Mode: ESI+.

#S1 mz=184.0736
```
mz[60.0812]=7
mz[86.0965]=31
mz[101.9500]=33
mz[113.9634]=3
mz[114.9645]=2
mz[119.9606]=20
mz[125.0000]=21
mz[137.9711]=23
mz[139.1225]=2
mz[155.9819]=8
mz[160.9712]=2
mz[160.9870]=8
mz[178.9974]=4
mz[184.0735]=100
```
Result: Ion formula C5H15NO4P+; adduct and structure open. Retention 11.2 min. Energy setting: 30.

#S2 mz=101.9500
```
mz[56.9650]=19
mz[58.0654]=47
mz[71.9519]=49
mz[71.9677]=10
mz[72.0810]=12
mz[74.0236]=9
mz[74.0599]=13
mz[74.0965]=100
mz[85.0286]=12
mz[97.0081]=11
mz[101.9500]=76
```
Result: Unknown. The spectrum may be mixed. Retention 11.3 min. Energy setting: 30.

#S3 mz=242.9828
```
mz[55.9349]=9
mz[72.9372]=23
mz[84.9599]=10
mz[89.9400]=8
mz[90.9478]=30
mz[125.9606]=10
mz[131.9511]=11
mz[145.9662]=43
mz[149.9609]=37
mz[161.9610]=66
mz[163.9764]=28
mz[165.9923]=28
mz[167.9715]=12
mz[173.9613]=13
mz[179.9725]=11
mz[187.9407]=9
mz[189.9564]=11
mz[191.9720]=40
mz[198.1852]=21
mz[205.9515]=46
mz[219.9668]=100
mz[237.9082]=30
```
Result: Reads as inorganic or metal-containing ion. Retention 11.3 min. Energy setting: 30.

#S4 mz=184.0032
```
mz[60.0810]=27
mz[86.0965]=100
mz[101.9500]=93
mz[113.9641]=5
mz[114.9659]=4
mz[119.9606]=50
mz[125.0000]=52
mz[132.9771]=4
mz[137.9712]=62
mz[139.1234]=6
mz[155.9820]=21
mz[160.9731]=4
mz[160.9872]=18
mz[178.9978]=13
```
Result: No annotation. The spectrum may be mixed. Retention 11.3 min. Energy setting: 30.

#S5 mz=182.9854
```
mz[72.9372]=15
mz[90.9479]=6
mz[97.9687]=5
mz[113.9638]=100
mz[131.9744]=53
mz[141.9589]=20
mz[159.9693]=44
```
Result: Reads as inorganic or metal-containing ion. Retention 11.3 min. Energy setting: 30.

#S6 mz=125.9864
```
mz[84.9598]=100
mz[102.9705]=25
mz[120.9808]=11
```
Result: Probably not a sample metabolite as such: calcium adduct ion, CaC3H4NO2+. Retention 11.3 min. Energy setting: 30.

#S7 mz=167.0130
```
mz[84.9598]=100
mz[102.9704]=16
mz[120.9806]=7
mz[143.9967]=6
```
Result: Reads as inorganic or metal-containing ion. Retention 11.3 min. Energy setting: 30.

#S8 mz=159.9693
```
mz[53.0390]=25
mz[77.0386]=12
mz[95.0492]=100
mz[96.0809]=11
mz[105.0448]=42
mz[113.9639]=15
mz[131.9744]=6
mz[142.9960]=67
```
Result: Losses from the precursor: CH2O2 to 113.9639. Retention 11.3 min. Energy setting: 30.

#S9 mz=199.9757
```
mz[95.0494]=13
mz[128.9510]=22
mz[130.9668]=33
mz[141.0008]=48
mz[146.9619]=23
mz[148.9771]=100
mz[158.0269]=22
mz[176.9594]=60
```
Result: Reads as inorganic or metal-containing ion. Retention 11.3 min. Energy setting: 30.

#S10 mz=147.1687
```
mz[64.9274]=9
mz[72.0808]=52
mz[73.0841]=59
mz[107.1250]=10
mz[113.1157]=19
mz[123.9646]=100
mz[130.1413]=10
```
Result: Ion formula C7H20N3+; adduct and structure open. What was isolated is the M+1 isotope of that ion. Retention 11.3 min. Energy setting: 30.

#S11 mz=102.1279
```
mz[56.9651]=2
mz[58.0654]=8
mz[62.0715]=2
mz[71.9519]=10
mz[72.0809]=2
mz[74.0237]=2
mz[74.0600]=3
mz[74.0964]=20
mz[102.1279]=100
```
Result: Ion C6H16N+, likely [M+H]+ of C6H15N; structure open. Likely class: Organonitrogen compounds. A better scan would help confirm this. Retention 11.3 min. Energy setting: 30.
Possible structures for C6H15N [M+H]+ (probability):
  Triethylamine, CCN(CC)CC, p=44%
  hexylamine, CCCCCCN, p=8%
  1,3-Dimethylbutylamine, CC(C)CC(C)N, p=8%
  none of these, p=40%
Peak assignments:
  m/z 102.1279 C6H16N+ (precursor)
  m/z 74.0964 C4H12N+
  m/z 72.0809 C4H10N+
  m/z 58.0654 C3H8N+

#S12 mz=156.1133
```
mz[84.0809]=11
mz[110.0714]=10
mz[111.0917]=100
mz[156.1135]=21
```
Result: Ion C7H14N3O+, likely [M+H]+ of C7H13N3O; structure open. Likely class: Carboxylic acids and derivatives. Retention 11.3 min. Energy setting: 30.
Peak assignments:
  m/z 156.1135 C7H14N3O+ (precursor)
  m/z 111.0917 C6H11N2+
  m/z 110.0714 C5H8N3+
  m/z 84.0809 C5H10N+

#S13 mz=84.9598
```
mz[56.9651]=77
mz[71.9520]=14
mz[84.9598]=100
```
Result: Reads as inorganic or metal-containing ion. A better scan would help confirm this. Retention 11.3 min. Energy setting: 30.

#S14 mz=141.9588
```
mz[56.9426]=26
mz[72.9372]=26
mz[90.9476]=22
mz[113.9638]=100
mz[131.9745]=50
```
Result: Reads as inorganic or metal-containing ion. Retention 11.3 min. Energy setting: 30.

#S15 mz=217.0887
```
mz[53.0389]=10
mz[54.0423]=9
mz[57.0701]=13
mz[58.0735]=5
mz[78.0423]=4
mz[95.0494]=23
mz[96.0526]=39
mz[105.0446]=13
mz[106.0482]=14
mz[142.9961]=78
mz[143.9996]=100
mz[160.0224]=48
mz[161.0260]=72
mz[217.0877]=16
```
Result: Probably not a sample metabolite as such: magnesium adduct ion, MgC4H16N3O4Na+. Retention 11.3 min. Energy setting: 30.

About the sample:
Organism: Arabidopsis thaliana
Mass spectrometer: Thermo Q Exactive HF hybrid Orbitrap
Sample metadata: material: plant tissue; method: HILIC amide, positive mode
Study: Arabidopsis Nit1 knockout metabolomics
